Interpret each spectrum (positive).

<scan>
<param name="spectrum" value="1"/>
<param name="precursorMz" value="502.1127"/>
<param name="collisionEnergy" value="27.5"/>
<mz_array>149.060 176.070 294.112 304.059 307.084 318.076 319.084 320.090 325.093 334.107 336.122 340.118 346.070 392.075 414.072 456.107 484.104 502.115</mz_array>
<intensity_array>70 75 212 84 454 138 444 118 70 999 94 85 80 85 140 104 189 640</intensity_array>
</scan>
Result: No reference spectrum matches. Formula candidates: C27H20NO9+ (96% of fragment height). Assuming C27H20NO9+: assigned ions: 484.104 C27H18NO8+, 456.107 C26H18NO7+, 392.075 C21H14NO7+, 346.070 C20H12NO5+, 334.107 C20H16NO4+, 318.076 C19H12NO4+, 176.070 C10H10NO2+, 149.060 C9H9O2+. Losses from the precursor: H2O to 484.104, CH2O2 to 456.107.

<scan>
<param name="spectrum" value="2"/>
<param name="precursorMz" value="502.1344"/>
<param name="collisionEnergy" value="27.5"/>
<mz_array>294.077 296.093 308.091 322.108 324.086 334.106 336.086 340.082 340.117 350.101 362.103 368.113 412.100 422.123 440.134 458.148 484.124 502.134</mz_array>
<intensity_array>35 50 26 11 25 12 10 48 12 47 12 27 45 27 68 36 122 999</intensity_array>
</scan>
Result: Best ion formula, uncertain: C24H24NO11+. Confidence 0.60.
Annotated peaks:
- m/z 294.077 C17H12NO4+
- m/z 296.093 C17H14NO4+
- m/z 308.091 C18H14NO4+
- m/z 322.108 C19H16NO4+
- m/z 324.086 C18H14NO5+
- m/z 336.086 C19H14NO5+
- m/z 340.082 C18H14NO6+
- m/z 340.117 C19H18NO5+
- m/z 350.101 C20H16NO5+
- m/z 362.103 C21H16NO5+
- m/z 368.113 C20H18NO6+
- m/z 412.100 C18H20O11+•
- m/z 422.123 C23H20NO7+ (CH4O4 lost)
- m/z 440.134 C23H22NO8+ (CH2O3 lost)
- m/z 484.124 C24H22NO10+ (H2O lost)
- m/z 502.134 C24H24NO11+ precursor

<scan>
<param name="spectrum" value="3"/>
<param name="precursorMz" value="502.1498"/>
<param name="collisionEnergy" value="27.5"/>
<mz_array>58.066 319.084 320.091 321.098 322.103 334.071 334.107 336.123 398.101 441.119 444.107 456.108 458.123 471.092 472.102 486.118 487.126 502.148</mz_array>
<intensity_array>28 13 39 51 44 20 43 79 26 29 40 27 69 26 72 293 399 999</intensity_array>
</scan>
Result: Likely formula C28H23NO8 ([M+H]+, ion C28H24NO8+). Confidence 0.86.
Annotated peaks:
- m/z 58.066 C3H8N+
- m/z 320.091 C19H14NO4+
- m/z 321.098 C16H17O7+
- m/z 334.071 C19H12NO5+
- m/z 334.107 C20H16NO4+
- m/z 336.123 C20H18NO4+
- m/z 444.107 C25H18NO7+ (C3H6O lost)
- m/z 456.108 C26H18NO7+ (C2H6O lost)
- m/z 458.123 C26H20NO7+ (C2H4O lost)
- m/z 472.102 C26H18NO8+ (C2H6 lost)
- m/z 486.118 C27H20NO8+ (CH4 lost)
- m/z 487.126 C27H21NO8+•
- m/z 502.148 C28H24NO8+ precursor

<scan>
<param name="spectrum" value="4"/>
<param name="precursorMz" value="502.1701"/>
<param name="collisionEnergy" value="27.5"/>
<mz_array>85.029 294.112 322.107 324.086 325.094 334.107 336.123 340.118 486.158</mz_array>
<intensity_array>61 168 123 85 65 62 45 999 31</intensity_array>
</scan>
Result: Likely formula C25H27NO10 ([M+H]+, ion C25H28NO10+). Confidence 0.85.
Annotated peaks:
- m/z 85.029 C4H5O2+
- m/z 294.112 C18H16NO3+
- m/z 322.107 C19H16NO4+
- m/z 324.086 C18H14NO5+
- m/z 334.107 C20H16NO4+
- m/z 336.123 C20H18NO4+
- m/z 340.118 C19H18NO5+

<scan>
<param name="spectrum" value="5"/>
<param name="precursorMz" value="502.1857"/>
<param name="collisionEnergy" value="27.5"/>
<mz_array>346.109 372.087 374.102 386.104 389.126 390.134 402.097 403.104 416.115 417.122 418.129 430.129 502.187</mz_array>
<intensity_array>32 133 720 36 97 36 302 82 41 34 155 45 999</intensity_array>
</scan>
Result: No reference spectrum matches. Formula candidates: C29H28NO7+ (88% of fragment height). If right, neutral C29H27NO7, [M+H]+. Assuming C29H28NO7+: fragments: 430.129 C25H20NO6+, 418.129 C24H20NO6+, 416.115 C24H18NO6+, 402.097 C23H16NO6+, 390.134 C23H20NO5+, 386.104 C23H16NO5+, 374.102 C22H16NO5+, 372.087 C22H14NO5+, 346.109 C21H16NO4+.

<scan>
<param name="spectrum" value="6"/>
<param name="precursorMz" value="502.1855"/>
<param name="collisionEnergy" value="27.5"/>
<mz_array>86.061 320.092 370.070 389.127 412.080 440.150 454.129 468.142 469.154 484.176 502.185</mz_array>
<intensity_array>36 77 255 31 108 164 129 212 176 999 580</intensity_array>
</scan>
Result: Best ion formula, uncertain: C29H28NO7+. Confidence 0.73.
Annotated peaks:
- m/z 320.092 C19H14NO4+
- m/z 370.070 C22H12NO5+
- m/z 440.150 C27H22NO5+ (C2H6O2 lost)
- m/z 454.129 C27H20NO6+ (C2H8O lost)
- m/z 469.154 C28H23NO6+•
- m/z 484.176 C29H26NO6+ (H2O lost)
- m/z 502.185 C29H28NO7+ precursor

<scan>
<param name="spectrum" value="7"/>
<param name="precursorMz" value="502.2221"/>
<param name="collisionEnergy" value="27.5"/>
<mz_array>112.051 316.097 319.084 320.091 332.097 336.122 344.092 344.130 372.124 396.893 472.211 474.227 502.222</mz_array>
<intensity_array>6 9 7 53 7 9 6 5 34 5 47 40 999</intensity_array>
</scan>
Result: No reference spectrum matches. Formula candidates: C30H32NO6+ (85% of fragment height). If right, neutral C30H31NO6, [M+H]+. Assuming C30H32NO6+: fragment formulas: 474.227 C29H32NO5+, 472.211 C29H30NO5+, 372.124 C23H18NO4+, 344.092 C21H14NO4+, 336.122 C20H18NO4+, 320.091 C19H14NO4+, 316.097 C20H14NO3+. Losses from the precursor: CO to 474.227, CH2O to 472.211.

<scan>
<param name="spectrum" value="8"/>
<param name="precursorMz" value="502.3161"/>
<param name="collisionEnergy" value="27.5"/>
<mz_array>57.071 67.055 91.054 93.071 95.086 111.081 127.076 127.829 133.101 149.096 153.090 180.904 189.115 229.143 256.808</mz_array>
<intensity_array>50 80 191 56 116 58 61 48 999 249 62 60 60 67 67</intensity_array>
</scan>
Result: Likely CCCc1ccc(C2OC(C(O)CO)C3OC(c4ccc(CCC)cc4)OC(CCC)C3O2)cc1 (C29H40O6, [M+NH4]+). Class: Benzene and substituted derivatives. Confidence 0.79.
Annotated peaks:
- m/z 57.071 C4H9+
- m/z 67.055 C5H7+
- m/z 91.054 C7H7+ benzyl/tropylium
- m/z 93.071 C7H9+
- m/z 95.086 C7H11+
- m/z 111.081 C7H11O+
- m/z 127.076 C7H11O2+
- m/z 133.101 C10H13+
- m/z 149.096 C10H13O+
- m/z 153.090 C9H13O2+
- m/z 229.143 C12H21O4+
Chance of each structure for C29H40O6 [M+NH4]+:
- CCCc1ccc(C2OC(C(O)CO)C3OC(c4ccc(CCC)cc4)OC(CCC)C3O2)cc1: 0.79
- other: 0.21

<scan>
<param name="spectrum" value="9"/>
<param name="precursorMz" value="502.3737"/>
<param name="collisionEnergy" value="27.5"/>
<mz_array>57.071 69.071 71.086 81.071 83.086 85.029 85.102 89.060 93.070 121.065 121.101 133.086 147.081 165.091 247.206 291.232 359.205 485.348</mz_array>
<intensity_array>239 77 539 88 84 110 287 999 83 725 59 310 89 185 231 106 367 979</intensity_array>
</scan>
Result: Tentatively CCCCCCCCCc1ccc(OCCOCCOCCOCCOCCOCCO)cc1 or a related isomer (C27H48O7, [M+NH4]+). Confidence 0.51.
Annotated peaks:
- m/z 57.071 C4H9+
- m/z 69.071 C5H9+
- m/z 71.086 C5H11+
- m/z 81.071 C6H9+
- m/z 83.086 C6H11+
- m/z 85.029 C4H5O2+
- m/z 85.102 C6H13+
- m/z 93.070 C7H9+
- m/z 121.065 C8H9O+
- m/z 121.101 C9H13+
- m/z 147.081 C10H11O+
- m/z 165.091 C10H13O2+
- m/z 247.206 C17H27O+
- m/z 359.205 C18H31O7+
- m/z 485.348 C27H49O7+ (NH3 lost)
Chance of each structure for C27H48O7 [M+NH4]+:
- CCCCCCC(C)(C)c1ccc(OCCOCCOCCOCCOCCOCCO)cc1: 0.21
- CCCCCCCCCc1ccc(OCCOCCOCCOCCOCCOCCO)cc1: 0.14
- other: 0.65

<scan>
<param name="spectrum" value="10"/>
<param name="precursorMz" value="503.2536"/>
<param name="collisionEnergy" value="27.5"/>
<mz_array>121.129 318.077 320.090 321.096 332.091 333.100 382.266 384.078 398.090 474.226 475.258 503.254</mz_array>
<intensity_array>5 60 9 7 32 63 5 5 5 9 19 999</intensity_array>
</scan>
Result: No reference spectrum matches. Formula candidates: C30H35N2O5+ (71% of fragment height). If right, neutral C30H34N2O5, [M+H]+. Assuming C30H35N2O5+: assigned ions: 475.258 C29H35N2O4+, 474.226 C29H32NO5+, 332.091 C20H14NO4+, 318.077 C19H12NO4+. Losses from the precursor: CO to 475.258.

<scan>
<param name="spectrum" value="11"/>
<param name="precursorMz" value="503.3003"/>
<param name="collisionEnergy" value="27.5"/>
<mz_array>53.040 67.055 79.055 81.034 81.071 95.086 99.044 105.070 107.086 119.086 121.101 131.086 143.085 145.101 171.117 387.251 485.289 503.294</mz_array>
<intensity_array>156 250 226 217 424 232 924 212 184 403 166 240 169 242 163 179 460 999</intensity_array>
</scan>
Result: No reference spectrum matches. No formula scored well. Losses from the precursor: H2O to 485.289. Small ions: 171.117 C13H15+, 145.101 C11H13+, 143.085 C11H11+, 131.086 C10H11+, 121.101 C9H13+, 119.086 C9H11+, 107.086 C8H11+, 105.070 C8H9+, 99.044 C5H7O2+, 95.086 C7H11+, 79.055 C6H7+.

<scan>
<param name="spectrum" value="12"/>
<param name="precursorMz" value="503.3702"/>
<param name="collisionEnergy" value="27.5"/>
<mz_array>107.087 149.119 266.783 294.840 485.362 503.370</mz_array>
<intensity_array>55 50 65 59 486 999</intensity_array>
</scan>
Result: Best ion formula, uncertain: C29H52NaO5+. Confidence 0.89.
Annotated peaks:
- m/z 485.362 C29H50NaO4+ (H2O lost)
- m/z 503.370 C29H52NaO5+ precursor

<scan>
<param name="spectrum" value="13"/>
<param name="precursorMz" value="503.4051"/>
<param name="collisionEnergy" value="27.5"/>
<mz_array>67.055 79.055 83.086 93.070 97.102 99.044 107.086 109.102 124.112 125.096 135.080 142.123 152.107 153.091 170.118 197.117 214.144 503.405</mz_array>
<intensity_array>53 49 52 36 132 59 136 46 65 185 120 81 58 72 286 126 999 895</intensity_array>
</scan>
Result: Best ion formula, uncertain: C27H55N2O6+. Confidence 0.51.
Annotated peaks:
- m/z 67.055 C5H7+
- m/z 79.055 C6H7+
- m/z 83.086 C6H11+
- m/z 97.102 C7H13+
- m/z 99.044 C5H7O2+
- m/z 107.086 C8H11+
- m/z 109.102 C8H13+
- m/z 124.112 C8H14N+
- m/z 125.096 C8H13O+
- m/z 135.080 C9H11O+
- m/z 142.123 C8H16NO+
- m/z 152.107 C9H14NO+
- m/z 153.091 C9H13O2+
- m/z 170.118 C9H16NO2+
- m/z 197.117 C11H17O3+
- m/z 214.144 C11H20NO3+
- m/z 503.405 C27H55N2O6+ precursor

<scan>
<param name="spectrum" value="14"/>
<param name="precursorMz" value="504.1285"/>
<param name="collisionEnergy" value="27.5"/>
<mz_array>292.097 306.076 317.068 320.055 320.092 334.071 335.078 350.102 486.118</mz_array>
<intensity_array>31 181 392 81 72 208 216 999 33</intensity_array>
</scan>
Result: Likely formula C27H21NO9 ([M+H]+, ion C27H22NO9+). Confidence 0.86.
Annotated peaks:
- m/z 306.076 C18H12NO4+
- m/z 317.068 C19H11NO4+•
- m/z 320.055 C18H10NO5+
- m/z 320.092 C19H14NO4+
- m/z 334.071 C19H12NO5+
- m/z 335.078 C19H13NO5+•
- m/z 350.102 C20H16NO5+

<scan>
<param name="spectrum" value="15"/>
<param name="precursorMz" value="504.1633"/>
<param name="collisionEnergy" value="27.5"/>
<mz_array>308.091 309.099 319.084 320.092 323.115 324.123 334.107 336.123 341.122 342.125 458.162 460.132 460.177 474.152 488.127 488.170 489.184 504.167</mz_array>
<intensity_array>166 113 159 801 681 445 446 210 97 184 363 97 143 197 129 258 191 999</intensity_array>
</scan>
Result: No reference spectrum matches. Formula candidates: C26H27NNaO8+ (78% of fragment height). Losses from the precursor: CH2O to 474.152.

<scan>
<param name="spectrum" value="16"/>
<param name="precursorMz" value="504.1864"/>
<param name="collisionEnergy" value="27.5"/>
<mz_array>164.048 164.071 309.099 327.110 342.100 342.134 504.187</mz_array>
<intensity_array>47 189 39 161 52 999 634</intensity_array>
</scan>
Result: Likely formula C25H29NO10 ([M+H]+, ion C25H30NO10+). Confidence 0.84.
Annotated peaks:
- m/z 164.071 C9H10NO2+
- m/z 327.110 C18H17NO5+•
- m/z 342.134 C19H20NO5+
- m/z 504.187 C25H30NO10+ precursor

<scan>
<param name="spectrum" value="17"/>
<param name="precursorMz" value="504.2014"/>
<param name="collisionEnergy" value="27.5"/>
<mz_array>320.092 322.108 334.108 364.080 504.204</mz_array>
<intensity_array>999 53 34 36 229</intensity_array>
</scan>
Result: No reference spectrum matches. Formula candidates: C21H34N3O9S+ (94% of fragment height).

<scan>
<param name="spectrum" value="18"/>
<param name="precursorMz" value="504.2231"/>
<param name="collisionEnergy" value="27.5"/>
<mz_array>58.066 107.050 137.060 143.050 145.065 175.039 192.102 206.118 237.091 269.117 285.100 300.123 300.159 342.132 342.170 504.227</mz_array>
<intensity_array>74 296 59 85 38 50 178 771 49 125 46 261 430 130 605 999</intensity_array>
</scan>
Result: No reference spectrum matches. Formula candidates: C26H34NO9+ (96% of fragment height). Assuming C26H34NO9+: fragments: 342.170 C20H24NO4+, 300.159 C18H22NO3+, 300.123 C17H18NO4+, 269.117 C17H17O3+, 237.091 C16H13O2+, 206.118 C12H16NO2+, 192.102 C11H14NO2+, 175.039 C10H7O3+, 145.065 C10H9O+, 143.050 C10H7O+, 137.060 C8H9O2+, 107.050 C7H7O+. Losses from the precursor: C6H10O5 to 342.170.

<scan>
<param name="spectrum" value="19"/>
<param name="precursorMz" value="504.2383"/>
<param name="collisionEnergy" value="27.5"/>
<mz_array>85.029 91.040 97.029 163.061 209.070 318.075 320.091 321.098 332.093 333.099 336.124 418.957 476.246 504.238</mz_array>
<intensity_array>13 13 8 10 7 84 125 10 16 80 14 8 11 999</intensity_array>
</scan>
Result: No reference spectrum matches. No formula scored well. Small ions: 97.029 C5H5O2+, 91.040 C3H7O3+.

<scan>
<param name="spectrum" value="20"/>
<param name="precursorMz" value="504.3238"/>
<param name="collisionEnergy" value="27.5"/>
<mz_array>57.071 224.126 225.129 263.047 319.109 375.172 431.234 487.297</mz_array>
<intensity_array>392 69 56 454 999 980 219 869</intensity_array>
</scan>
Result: [M+NH4]+ of C29H43O4P; best candidate, uncertain: CC(C)(C)c1cc2c(c(C(C)(C)C)c1)OP(=O)(O)Oc1c(cc(C(C)(C)C)cc1C(C)(C)C)C2. Confidence 0.61.
Annotated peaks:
- m/z 57.071 C4H9+
- m/z 263.047 C13H12O4P+
- m/z 319.109 C17H20O4P+
- m/z 375.172 C21H28O4P+
- m/z 431.234 C25H36O4P+ (C4H11N lost)
- m/z 487.297 C29H44O4P+ (NH3 lost)
Chance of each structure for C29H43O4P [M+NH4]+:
- CC(C)(C)c1cc2c(c(C(C)(C)C)c1)OP(=O)(O)Oc1c(cc(C(C)(C)C)cc1C(C)(C)C)C2: 0.61
- other: 0.39

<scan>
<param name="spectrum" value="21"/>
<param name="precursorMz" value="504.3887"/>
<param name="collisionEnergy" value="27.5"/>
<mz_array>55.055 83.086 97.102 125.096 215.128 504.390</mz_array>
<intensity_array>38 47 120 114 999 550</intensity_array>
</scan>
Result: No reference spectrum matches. Formula candidates: C27H54NO7+ (79% of fragment height). Assuming C27H54NO7+: assigned ions: 215.128 C11H19O4+, 125.096 C8H13O+, 97.102 C7H13+, 83.086 C6H11+.

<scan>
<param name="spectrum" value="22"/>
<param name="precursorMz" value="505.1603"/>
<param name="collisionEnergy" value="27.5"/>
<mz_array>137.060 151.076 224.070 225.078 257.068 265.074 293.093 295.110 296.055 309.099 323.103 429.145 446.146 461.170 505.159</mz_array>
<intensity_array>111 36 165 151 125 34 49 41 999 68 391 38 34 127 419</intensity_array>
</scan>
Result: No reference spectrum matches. Formula candidates: C27H25N2O8+ (94% of fragment height). Losses from the precursor: CO2 to 461.170.

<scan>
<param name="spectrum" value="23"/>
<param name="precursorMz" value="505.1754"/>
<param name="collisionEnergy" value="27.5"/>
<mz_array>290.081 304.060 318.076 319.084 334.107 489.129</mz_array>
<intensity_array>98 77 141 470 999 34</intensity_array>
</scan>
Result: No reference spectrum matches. Formula candidates: C31H25N2O5+ (86% of fragment height).

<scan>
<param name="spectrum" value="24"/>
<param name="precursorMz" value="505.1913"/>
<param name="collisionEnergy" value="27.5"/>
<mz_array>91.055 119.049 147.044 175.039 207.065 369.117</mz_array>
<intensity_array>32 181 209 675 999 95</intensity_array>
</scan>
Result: Tentatively COc1cc(C=CC(=O)OCC2OC(OCC(O)C(C)(O)CO)C(O)C(O)C2O)cc(OC)c1O or a related isomer (C22H32O13, [M+H]+). Class: Fatty Acyls. Confidence 0.50.
Annotated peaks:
- m/z 119.049 C8H7O+
- m/z 147.044 C9H7O2+
- m/z 175.039 C10H7O3+
- m/z 207.065 C11H11O4+
- m/z 369.117 C17H21O9+
Chance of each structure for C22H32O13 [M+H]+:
- COc1cc(C=CC(=O)OCC2OC(OCC(O)C(C)(O)CO)C(O)C(O)C2O)cc(OC)c1O: 0.13
- COc1cc(C=CC(=O)OCC2OC(OCC(C)(O)C(O)CO)C(O)C(O)C2O)cc(OC)c1O: 0.05
- other: 0.82

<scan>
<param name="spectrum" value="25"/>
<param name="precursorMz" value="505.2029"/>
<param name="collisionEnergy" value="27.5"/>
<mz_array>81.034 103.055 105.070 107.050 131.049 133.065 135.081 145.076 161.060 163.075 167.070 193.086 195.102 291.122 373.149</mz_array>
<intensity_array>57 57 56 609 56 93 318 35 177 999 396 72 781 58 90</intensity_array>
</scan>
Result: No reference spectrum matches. No formula scored well. Small ions: 135.081 C9H11O+, 107.050 C7H7O+, 105.070 C8H9+, 103.055 C8H7+, 81.034 C5H5O+.

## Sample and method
Source given for the study: Coptis chinensis
Mass spectrometer: Q Exactive
Data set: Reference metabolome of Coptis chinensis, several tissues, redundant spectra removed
